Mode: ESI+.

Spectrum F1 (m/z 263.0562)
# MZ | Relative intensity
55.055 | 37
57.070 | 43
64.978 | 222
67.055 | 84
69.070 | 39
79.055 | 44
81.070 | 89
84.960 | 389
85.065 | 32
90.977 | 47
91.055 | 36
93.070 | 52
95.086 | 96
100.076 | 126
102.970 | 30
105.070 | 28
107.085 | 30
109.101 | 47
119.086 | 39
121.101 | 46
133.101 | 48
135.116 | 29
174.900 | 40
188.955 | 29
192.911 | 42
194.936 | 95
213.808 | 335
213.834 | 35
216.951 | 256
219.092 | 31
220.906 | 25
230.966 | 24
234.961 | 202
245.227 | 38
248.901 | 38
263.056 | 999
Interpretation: Low-mass fragments fit 119.086 C9H11+, 107.085 C8H11+, 105.070 C8H9+, 100.076 C5H10NO+, 93.070 C7H9+, 91.055 C7H7+, 79.055 C6H7+, 67.055 C5H7+, 57.070 C4H9+, 55.055 C4H7+. The spectrum may be mixed. Eluted at 418 s. CE 40.

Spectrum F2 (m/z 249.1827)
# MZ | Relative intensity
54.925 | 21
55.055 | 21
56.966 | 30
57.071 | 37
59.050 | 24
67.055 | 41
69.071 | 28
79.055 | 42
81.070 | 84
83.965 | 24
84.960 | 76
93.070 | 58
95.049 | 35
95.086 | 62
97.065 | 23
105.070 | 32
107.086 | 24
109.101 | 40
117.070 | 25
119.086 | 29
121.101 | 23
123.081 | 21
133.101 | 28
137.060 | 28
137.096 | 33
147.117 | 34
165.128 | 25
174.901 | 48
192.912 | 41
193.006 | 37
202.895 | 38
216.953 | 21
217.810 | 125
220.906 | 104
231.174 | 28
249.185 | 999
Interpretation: Low-mass fragments fit 133.101 C10H13+, 109.101 C8H13+, 97.065 C6H9O+, 95.086 C7H11+, 81.070 C6H9+, 69.071 C5H9+, 67.055 C5H7+, 59.050 C3H7O+, 55.055 C4H7+. The spectrum may be mixed. Eluted at 419 s. CE 40.

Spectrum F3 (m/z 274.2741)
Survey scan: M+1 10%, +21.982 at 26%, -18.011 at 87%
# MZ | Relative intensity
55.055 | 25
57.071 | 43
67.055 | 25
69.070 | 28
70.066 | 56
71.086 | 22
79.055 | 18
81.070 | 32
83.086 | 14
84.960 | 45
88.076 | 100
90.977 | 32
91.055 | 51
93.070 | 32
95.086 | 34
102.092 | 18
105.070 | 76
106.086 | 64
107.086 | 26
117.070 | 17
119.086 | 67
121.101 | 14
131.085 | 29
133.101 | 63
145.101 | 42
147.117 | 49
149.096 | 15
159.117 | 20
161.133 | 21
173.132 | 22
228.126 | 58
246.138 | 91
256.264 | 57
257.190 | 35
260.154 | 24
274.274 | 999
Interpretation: Composition C16H36NO2+; not identified further. Eluted at 418 s. CE 40.

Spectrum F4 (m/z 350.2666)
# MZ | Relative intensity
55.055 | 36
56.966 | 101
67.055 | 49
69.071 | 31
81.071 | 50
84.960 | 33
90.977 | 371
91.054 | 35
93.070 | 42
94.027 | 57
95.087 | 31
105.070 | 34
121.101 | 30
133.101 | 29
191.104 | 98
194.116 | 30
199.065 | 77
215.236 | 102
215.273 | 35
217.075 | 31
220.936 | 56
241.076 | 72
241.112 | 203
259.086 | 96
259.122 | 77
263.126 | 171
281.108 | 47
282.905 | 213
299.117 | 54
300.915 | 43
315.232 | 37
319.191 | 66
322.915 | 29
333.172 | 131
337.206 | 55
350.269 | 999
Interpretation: Tentative composition C19H37NNaO3+. Another ion of the same compound would help confirm this. The spectrum may be mixed. Eluted at 419 s. CE 40.

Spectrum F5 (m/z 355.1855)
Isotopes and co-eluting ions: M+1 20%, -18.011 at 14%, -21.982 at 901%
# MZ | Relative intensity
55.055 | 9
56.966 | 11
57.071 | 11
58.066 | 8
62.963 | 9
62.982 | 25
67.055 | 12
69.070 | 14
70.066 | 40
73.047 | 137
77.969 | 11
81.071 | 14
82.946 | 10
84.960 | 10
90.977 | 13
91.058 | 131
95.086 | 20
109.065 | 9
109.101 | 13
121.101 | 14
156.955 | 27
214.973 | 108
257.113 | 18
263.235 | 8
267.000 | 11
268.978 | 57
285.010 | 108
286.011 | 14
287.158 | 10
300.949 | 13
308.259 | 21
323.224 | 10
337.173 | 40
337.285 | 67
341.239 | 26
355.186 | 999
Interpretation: Reads as metal adduct ion. Confidence 0.85. Eluted at 419 s. CE 40.

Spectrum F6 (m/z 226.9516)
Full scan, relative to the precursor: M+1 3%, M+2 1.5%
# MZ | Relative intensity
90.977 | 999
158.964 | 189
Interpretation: Reads as inorganic or metal-containing ion. Confidence 0.65. Eluted at 418 s. CE 40.

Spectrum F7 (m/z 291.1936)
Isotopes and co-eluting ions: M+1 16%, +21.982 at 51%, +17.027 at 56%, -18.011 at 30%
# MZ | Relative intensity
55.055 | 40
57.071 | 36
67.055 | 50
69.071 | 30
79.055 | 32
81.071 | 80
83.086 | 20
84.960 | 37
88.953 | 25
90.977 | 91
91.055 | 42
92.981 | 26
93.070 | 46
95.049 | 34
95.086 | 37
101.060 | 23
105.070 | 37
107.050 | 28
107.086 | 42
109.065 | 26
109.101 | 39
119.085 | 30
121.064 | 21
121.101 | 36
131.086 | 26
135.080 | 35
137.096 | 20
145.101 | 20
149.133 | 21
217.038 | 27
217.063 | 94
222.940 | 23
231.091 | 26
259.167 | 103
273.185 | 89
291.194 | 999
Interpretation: Neutral losses: CH4O to 259.167. Low-mass fragments fit 149.133 C11H17+, 145.101 C11H13+, 121.101 C9H13+, 119.085 C9H11+, 109.101 C8H13+, 107.086 C8H11+, 101.060 C5H9O2+, 95.086 C7H11+, 95.049 C6H7O+, 93.070 C7H9+, 91.055 C7H7+, 83.086 C6H11+, 81.071 C6H9+, 79.055 C6H7+, 69.071 C5H9+, 67.055 C5H7+, 57.071 C4H9+, 55.055 C4H7+. Commonly read as 91.055 (benzyl or tropylium), though other structures fit. Eluted at 419 s. CE 40.

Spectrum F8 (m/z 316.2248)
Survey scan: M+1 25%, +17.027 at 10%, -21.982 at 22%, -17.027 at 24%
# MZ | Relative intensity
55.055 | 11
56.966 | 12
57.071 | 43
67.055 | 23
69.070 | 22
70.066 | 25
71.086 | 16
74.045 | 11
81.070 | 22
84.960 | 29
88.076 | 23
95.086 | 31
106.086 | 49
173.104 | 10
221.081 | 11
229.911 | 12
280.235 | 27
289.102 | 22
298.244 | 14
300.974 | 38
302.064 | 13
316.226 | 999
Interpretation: Low-mass fragments fit 106.086 C4H12NO2+, 95.086 C7H11+, 88.076 C4H10NO+, 81.070 C6H9+, 71.086 C5H11+, 70.066 C4H8N+, 69.070 C5H9+, 67.055 C5H7+, 57.071 C4H9+, 55.055 C4H7+. Commonly read as 70.066 (proline immonium), though other structures fit. Eluted at 417 s. CE 40.

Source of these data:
Source: Triticum aestivum
Instrument: Thermo Q Exactive HF-X Orbitrap
Strain: Zhoumai 22
Material: grain
Extract: 80% methanol
Method: positive polarity, C18
Sample: chromatography: Reversed phase; Thermo Hypersil GOLD C18 (100 x 2.1mm, 1.9um); cultivar: ZM22
Study: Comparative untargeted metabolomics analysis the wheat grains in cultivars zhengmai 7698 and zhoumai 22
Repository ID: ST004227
